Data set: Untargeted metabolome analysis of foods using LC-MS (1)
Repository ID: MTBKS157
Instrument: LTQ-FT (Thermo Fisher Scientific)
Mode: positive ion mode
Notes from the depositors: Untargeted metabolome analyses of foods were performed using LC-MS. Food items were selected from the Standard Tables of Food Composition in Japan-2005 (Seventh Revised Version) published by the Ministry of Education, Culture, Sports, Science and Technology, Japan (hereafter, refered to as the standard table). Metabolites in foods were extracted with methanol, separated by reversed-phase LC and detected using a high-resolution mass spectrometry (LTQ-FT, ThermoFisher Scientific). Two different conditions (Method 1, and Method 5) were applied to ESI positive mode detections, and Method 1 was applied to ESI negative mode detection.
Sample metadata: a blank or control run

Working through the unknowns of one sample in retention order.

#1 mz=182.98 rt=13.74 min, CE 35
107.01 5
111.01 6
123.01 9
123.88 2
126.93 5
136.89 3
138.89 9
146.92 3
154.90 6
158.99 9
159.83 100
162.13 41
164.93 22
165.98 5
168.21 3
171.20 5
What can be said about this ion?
Reads as inorganic or metal-containing ion.

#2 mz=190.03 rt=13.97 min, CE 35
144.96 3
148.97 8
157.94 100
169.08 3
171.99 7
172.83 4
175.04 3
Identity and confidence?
Reads as inorganic or metal-containing ion. The spectrum may be mixed.

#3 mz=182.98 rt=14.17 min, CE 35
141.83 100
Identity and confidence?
Reads as inorganic or metal-containing ion. This scan alone may not settle the call. The spectrum may be mixed.

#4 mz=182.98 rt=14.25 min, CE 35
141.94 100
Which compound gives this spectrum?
Reads as inorganic or metal-containing ion. This scan alone may not settle the call.

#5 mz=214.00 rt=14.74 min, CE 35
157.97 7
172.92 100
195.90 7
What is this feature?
Reads as inorganic or metal-containing ion.

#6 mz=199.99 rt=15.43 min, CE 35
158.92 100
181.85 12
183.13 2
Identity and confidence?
Reads as inorganic or metal-containing ion. The spectrum may be mixed.

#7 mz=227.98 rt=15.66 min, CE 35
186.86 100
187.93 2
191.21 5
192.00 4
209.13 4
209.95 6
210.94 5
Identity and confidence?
Reads as inorganic or metal-containing ion.

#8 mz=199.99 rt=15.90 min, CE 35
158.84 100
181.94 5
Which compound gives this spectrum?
Reads as inorganic or metal-containing ion.

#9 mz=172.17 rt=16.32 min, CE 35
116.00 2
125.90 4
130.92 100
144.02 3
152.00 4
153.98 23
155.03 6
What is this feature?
Best ion formula, uncertain: C10H22NO+.

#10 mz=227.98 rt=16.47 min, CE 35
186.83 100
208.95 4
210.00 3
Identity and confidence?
Reads as inorganic or metal-containing ion.

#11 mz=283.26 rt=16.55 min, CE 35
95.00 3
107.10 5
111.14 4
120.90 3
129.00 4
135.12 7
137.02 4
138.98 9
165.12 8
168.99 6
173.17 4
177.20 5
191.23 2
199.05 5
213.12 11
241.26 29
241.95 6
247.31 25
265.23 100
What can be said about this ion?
Best ion formula, uncertain: C18H35O2+. This scan alone may not settle the call.

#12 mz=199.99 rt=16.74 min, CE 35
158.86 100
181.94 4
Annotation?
Reads as inorganic or metal-containing ion.

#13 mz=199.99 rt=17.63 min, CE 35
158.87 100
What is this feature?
Reads as inorganic or metal-containing ion.

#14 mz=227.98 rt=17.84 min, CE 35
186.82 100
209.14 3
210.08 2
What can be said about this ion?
Reads as inorganic or metal-containing ion.

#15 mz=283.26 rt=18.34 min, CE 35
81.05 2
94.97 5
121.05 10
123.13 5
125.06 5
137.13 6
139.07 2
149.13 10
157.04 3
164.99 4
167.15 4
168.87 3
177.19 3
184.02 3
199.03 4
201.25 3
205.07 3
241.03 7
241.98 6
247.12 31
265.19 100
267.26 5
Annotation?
Best ion formula, uncertain: C18H35O2+. This scan alone may not settle the call.

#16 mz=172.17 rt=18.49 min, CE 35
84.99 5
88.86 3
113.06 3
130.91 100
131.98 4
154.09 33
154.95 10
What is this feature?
Best ion formula, uncertain: C10H22NO+.

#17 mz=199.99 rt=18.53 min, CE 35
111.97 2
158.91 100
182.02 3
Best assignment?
Reads as inorganic or metal-containing ion. The spectrum may be mixed.

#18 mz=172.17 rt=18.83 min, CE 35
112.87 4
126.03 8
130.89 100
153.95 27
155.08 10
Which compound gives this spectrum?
Best ion formula, uncertain: C10H22NO+.

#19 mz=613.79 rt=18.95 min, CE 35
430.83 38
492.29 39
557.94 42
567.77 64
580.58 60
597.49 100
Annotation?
Reads as inorganic or metal-containing ion. The spectrum may be mixed.

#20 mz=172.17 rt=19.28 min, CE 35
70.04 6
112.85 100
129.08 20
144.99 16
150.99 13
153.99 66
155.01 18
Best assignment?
Best ion formula, uncertain: C10H22NO+. The spectrum may be mixed.

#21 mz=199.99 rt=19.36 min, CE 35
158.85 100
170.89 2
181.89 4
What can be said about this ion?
Reads as inorganic or metal-containing ion. The spectrum may be mixed.

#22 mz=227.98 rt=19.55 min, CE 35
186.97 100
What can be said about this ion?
Reads as inorganic or metal-containing ion.
